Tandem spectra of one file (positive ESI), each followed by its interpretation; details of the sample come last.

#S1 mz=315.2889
55.0548:10 C4H7+,57.0340:94 C3H5O+,57.0704:9 C4H9+,69.0703:21 C5H9+,75.0445:100 C3H7O2+,83.0855:18 C6H11+,97.1015:12 C7H13+,147.0806:11,187.1120:96,269.1909:22
Best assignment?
Tentatively the lipid MG O-16:1 (C19H38O3, [M+H]+). (p = 0.57). It comes off at 7.1 min.

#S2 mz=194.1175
58.0657:19 C3H8N+,71.9522:8,111.9684:11,112.9668:8,112.9786:4,129.9791:5,130.9888:4,135.0442:59 C8H7O2+ (loss of C3H9N),148.9771:4,194.1178:100 C11H16NO2+ (precursor)
What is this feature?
C11H16NO2+; most likely C11H16NO2 as [M]+. No structure assigned. (p = 0.74). It comes off at 7.3 min.
Possible structures for C11H16NO2 [M]+ (probability): (4-carboxyphenyl)methyl-trimethylazanium, C[N+](C)(C)Cc1ccc(C(=O)O)cc1, p=53%; not listed, p=47%

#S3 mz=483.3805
64.9779:1,193.1204:16 C10H18NaO2+,250.7166:1,280.2435:1,313.2501:15 C20H34NaO+,314.2549:2,331.2606:19 C20H36NaO2+,332.2652:1,464.7226:1,483.3824:100 C30H52NaO3+ (precursor)
Annotation?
Ion formula probably C30H52NaO3+. A better scan would help confirm this. (p = 0.69). It comes off at 7.4 min.

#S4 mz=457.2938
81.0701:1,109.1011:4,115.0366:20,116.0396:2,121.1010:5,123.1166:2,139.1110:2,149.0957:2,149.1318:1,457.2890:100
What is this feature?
By mass alone: 123.1166 C9H15+, 121.1010 C9H13+, 109.1011 C8H13+, 81.0701 C6H9+. Formula: undetermined. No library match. It comes off at 7.0 min.

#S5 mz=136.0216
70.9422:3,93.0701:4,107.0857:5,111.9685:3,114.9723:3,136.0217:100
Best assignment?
Ion formula probably C7H6NS+. It comes off at 7.6 min.

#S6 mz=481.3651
99.0389:1,105.9743:1,191.1046:9 C10H16NaO2+,240.9668:2,313.2500:3 C20H34NaO+,329.2457:17 C20H34NaO2+,397.3073:2 C25H42NaO2+ (loss of C5H8O),439.3175:2 C27H44NaO3+ (loss of C3H6),440.3243:2,481.3674:100 C30H50NaO3+ (precursor)
What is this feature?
Ion formula probably C30H50NaO3+. (p = 0.71). It comes off at 7.4 min.

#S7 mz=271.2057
109.1012:23 C8H13+,112.8425:5,271.2073:100 C19H27O+ (precursor)
Identity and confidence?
Composition C19H27O+; not identified further. A better scan would help confirm this. (p = 0.92). It comes off at 7.2 min.

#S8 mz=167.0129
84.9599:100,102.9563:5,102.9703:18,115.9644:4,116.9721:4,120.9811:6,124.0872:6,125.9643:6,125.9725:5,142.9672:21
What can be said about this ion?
Reads as inorganic or metal-containing ion. (p = 0.80). It comes off at 7.6 min.

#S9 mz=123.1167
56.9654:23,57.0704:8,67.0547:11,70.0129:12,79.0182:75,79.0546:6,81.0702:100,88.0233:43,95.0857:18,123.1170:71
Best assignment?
Ion formula probably C9H15+. It comes off at 7.5 min.

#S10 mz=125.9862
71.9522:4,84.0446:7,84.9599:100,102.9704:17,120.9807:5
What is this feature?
Likely calcium adduct ion: CaC3H4NO2+. (p = 0.65). It comes off at 7.3 min.

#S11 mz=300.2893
57.0704:4 C4H9+,58.0657:30 C3H8N+,71.0859:4,76.0760:100 C3H10NO+,95.0856:3,283.2627:4,300.2898:10 C18H38NO2+ (precursor)
What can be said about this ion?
[M+H]+ of C18H37NO2; a weak lead is N-(2-hydroxypropyl)pentadecanamide, CCCCCCCCCCCCCCC(=O)NCC(C)O or something close to it. Likely class: Fatty Acyls. (p = 0.68). It comes off at 7.1 min.
Possible structures for C18H37NO2 [M+H]+ (probability): N-(2-hydroxypropyl)pentadecanamide, CCCCCCCCCCCCCCC(=O)NCC(C)O, p=68%; N-(3-hydroxypropyl)pentadecanamide, CCCCCCCCCCCCCCC(=O)NCCCO, p=13%; not listed, p=19%

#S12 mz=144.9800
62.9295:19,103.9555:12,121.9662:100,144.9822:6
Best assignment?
Reads as inorganic or metal-containing ion. A better scan would help confirm this. (p = 0.78). It comes off at 6.9 min.

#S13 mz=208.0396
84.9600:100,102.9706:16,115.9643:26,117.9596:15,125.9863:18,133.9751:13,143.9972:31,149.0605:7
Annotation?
Likely calcium adduct ion: CaC7H10N3O2+. (p = 0.80). It comes off at 7.3 min.

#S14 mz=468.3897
57.0705:28 C4H9+,71.0859:14 C5H11+,85.1016:14 C6H13+,89.0599:100,91.9129:6,111.1169:8 C8H15+,133.0863:52,177.1135:8,200.0518:8,212.1799:6
Best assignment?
[M+NH4]+ of C24H50O7; a weak lead is Hexaethylene glycol monododecyl ether, CCCCCCCCCCCCOCCOCCOCCOCCOCCOCCO or something close to it. Likely class: Organooxygen compounds. (p = 0.54). It comes off at 7.1 min.
Possible structures for C24H50O7 [M+NH4]+ (probability): Hexaethylene glycol monododecyl ether, CCCCCCCCCCCCOCCOCCOCCOCCOCCOCCO, p=54%; not listed, p=46%

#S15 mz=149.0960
79.0544:3 C6H7+ (loss of C4H6O),80.9481:2,81.0703:3 C6H9+ (loss of C4H4O),91.0541:2 C7H7+ (loss of C3H6O),93.0699:15 C7H9+ (loss of C3H4O),105.0699:7 C8H9+ (loss of C2H4O),107.0854:6 C8H11+ (loss of C2H2O),121.0284:12,121.1013:16 C9H13+ (loss of CO),149.0962:100 C10H13O+ (precursor)
Identity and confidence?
C10H13O+; most likely C10H12O as [M+H]+. No structure assigned. (p = 0.70). It comes off at 6.9 min.
Possible structures for C10H12O [M+H]+ (probability): Mesitaldehyde, Cc1cc(C)c(C=O)c(C)c1, p=9%; Cuminaldehyde, CC(C)c1ccc(C=O)cc1, p=3%; 2,4,5-trimethylbenzaldehyde, Cc1cc(C)c(C=O)cc1C, p=3%; not listed, p=85%

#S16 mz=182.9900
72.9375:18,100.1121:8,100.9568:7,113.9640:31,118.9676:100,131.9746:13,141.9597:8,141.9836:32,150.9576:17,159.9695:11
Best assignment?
Reads as inorganic or metal-containing ion. (p = 0.80). It comes off at 7.1 min.

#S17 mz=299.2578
57.0704:20 C4H9+,71.0859:21 C5H11+,81.0702:21 C6H9+,95.0859:21 C7H11+,107.0855:23 C8H11+,145.1014:63 C11H13+,155.0856:22,159.1171:21 C12H15+,211.1489:23,253.1955:100
What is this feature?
Composition C18H35O3+; not identified further. (p = 1.00). It comes off at 7.2 min.
Possible structures for C18H34O3 [M+H]+ (probability): 10-Oxooctadecanoic acid, CCCCCCCCC(=O)CCCCCCCCC(=O)O, p=9%; FA 18:1+1O, CCCCCCCCC1OC1CCCCCCCC(=O)O, p=6%; not listed, p=85%

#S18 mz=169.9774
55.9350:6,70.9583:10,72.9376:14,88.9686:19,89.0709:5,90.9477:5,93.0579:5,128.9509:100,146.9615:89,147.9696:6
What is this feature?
Reads as inorganic or metal-containing ion. (p = 0.80). It comes off at 7.4 min.

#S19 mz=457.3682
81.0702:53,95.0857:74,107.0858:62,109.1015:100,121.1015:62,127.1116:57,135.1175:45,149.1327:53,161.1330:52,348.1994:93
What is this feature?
By mass alone: 161.1330 C12H17+, 149.1327 C11H17+, 135.1175 C10H15+, 121.1015 C9H13+, 109.1015 C8H13+, 107.0858 C8H11+, 95.0857 C7H11+, 81.0702 C6H9+. Formula: undetermined. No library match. It comes off at 7.5 min.

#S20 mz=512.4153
57.0705:30 C4H9+,71.0858:25 C5H11+,73.0653:9 C4H9O+,84.0809:10,85.1015:9 C6H13+,89.0598:100 C4H9O2+,116.0941:6,133.0861:52 C6H13O3+,177.1118:8 C8H17O4+,181.9013:5
What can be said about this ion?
[M+NH4]+ of C26H54O8; a weak lead is Dodecylheptaglycol, CCCCCCCCCCCCOCCOCCOCCOCCOCCOCCOCCO or something close to it. Likely class: Organooxygen compounds. (p = 0.51). It comes off at 7.1 min.
Possible structures for C26H54O8 [M+NH4]+ (probability): Dodecylheptaglycol, CCCCCCCCCCCCOCCOCCOCCOCCOCCOCCOCCO, p=51%; not listed, p=49%

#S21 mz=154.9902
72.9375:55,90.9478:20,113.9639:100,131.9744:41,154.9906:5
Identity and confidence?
Reads as inorganic or metal-containing ion. (p = 0.80). It comes off at 7.5 min.

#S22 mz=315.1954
90.0920:7,99.0156:5,109.1023:5,149.0969:6 C10H13O+,182.2307:5,187.1120:100 C13H15O+,199.1143:6,269.1904:11 C19H25O+ (loss of CH2O2),289.7694:5,315.1962:59 C20H27O3+ (precursor)
Best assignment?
[M+H]+ of C20H26O3; best candidate, uncertain: CC(C)c1ccc2c(c1)C(=O)CC1C(C)(C(=O)O)CCCC21C. Likely class: Prenol lipids. A better scan would help confirm this. (p = 0.54). It comes off at 7.3 min.
Possible structures for C20H26O3 [M+H]+ (probability): CC(C)c1ccc2c(c1)C(=O)CC1C(C)(C(=O)O)CCCC21C, p=54%; CCc1c(C)ccc2c1C(=O)CC1C(C)(C(=O)O)CCCC21C, p=4%; not listed, p=42%

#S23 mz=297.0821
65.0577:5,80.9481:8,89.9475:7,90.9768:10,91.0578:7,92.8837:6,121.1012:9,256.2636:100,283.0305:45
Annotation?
Reads as metal adduct ion. (p = 0.76). It comes off at 7.6 min.

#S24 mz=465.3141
70.0655:14 C4H8N+,71.0495:12 C4H7O+,90.0373:10 C3H8NS+,101.0421:6 C5H9S+,118.0685:32 C5H12NS+,119.0527:12 C5H11OS+,120.0808:96 C8H10N+,136.0792:100 C5H14NOS+,146.0642:4,447.3046:18 C26H43N2O2S+ (loss of H2O)
Identity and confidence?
C26H45N2O3S+; most likely C26H44N2O3S as [M+H]+. No structure assigned. Likely class: Carboxylic acids and derivatives. (p = 0.81). It comes off at 6.9 min.
Possible structures for C26H44N2O3S [M+H]+ (probability): CCCCCCCCCCCC(=O)NC(Cc1ccccc1)C(=O)NC(CO)CCSC (in silico), p=17%; not listed, p=83%

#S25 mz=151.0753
67.0547:7 C5H7+ (loss of C4H4O2),87.0043:15,88.0044:18,95.0857:21 C7H11+ (loss of C2O2),97.0096:7,105.0701:5 C8H9+ (loss of CH2O2),111.0204:5,113.9638:6,123.0806:32 C8H11O+ (loss of CO),151.0756:100 C9H11O2+ (precursor)
What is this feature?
Composition C9H11O2+; not identified further. A better scan would help confirm this. (p = 0.97). It comes off at 7.4 min.

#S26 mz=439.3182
57.0706:6 C4H9+,77.0373:6,89.0594:6,95.0855:6 C7H11+,109.1019:7 C8H13+,133.1006:7 C10H13+,159.1829:6,347.7773:6,416.1863:12,439.3208:100 C27H44NaO3+ (precursor)
Best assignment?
C27H44NaO3+; most likely C27H44O3 as [M+Na]+. No structure assigned. A better scan would help confirm this. (p = 0.72). It comes off at 7.4 min.
Possible structures for C27H44O3 [M+Na]+ (probability): Secalciferol, C=C1CCC(O)CC1=CC=C1CCCC2(C)C1CCC2C(C)CCC(O)C(C)(C)O, p=36%; 7-keto-25-hydroxycholesterol, CC(CCCC(C)(C)O)C1CCC2C3C(=O)C=C4CC(O)CCC4(C)C3CCC12C, p=3%; not listed, p=61%

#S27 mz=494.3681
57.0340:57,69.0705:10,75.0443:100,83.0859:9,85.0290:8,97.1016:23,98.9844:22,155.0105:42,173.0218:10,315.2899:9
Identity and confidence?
By mass alone: 97.1016 C7H13+, 85.0290 C4H5O2+, 83.0859 C6H11+, 75.0443 C3H7O2+, 69.0705 C5H9+, 57.0340 C3H5O+. Formula: undetermined. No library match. It comes off at 7.0 min.

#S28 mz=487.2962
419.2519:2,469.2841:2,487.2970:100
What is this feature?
Ion formula probably C26H44N2NaO3S+. Another ion of the same compound would help confirm this. It comes off at 6.9 min.

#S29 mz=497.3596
67.0564:3,80.8723:2,95.0856:2 C7H11+,98.9841:4,155.0104:11,160.0322:3,292.2329:3,345.2415:3,479.3538:4,497.3610:100 C30H50NaO4+ (precursor)
Which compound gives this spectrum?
Ion formula probably C30H50NaO4+. (p = 0.68). It comes off at 6.9 min.
Possible structures for C30H50O4 [M+Na]+ (probability): CC(C)(O)C=CCC(C)(O)C1C(O)CC2(C)C3CCC4C(C)(C)C(=O)CCC4(C)C3CCC12C, p=14%; not listed, p=86%

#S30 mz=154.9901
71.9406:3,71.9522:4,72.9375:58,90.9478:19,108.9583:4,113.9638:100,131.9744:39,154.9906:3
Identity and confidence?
Reads as inorganic or metal-containing ion. (p = 0.80). It comes off at 7.0 min.

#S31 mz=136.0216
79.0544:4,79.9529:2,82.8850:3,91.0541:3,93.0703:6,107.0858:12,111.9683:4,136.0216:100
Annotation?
Formula: undetermined. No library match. It comes off at 7.1 min.

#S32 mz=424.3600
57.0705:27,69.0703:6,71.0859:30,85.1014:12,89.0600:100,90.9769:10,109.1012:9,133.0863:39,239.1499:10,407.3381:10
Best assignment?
By mass alone: 133.0863 C6H13O3+, 109.1012 C8H13+, 89.0600 C4H9O2+, 85.1014 C6H13+, 71.0859 C5H11+, 69.0703 C5H9+, 57.0705 C4H9+. Commonly read as 133.0863 (polyethylene glycol unit), 89.0600 (polyethylene glycol unit), though other structures fit. Formula: undetermined. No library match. It comes off at 7.1 min.

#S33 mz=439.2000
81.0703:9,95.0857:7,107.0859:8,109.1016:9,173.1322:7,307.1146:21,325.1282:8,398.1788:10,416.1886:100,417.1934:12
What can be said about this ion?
By mass alone: 173.1322 C13H17+, 109.1016 C8H13+, 107.0859 C8H11+, 95.0857 C7H11+, 81.0703 C6H9+. Formula: undetermined. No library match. It comes off at 7.5 min.

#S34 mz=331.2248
107.0855:14 C8H11+,135.1167:12 C10H15+,149.0966:100 C10H13O+,165.0734:18,174.0900:12,177.0737:48,195.9712:12,249.8796:10,285.1688:11,331.2252:80 C21H31O3+ (precursor)
Annotation?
Ion formula probably C21H31O3+. A better scan would help confirm this. (p = 0.88). It comes off at 7.1 min.

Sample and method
Sample origin: Rattus norvegicus
MS platform: Q Exactive
Preparation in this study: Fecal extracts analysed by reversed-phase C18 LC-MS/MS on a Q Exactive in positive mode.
Material: feces
Treatment: prebiotic diet
Setting: chronic disruption of rhythms
Data set: ONR Primary - Rat - fecal
Tags: ONR, Stool, metabolomics, sleep, GNPS
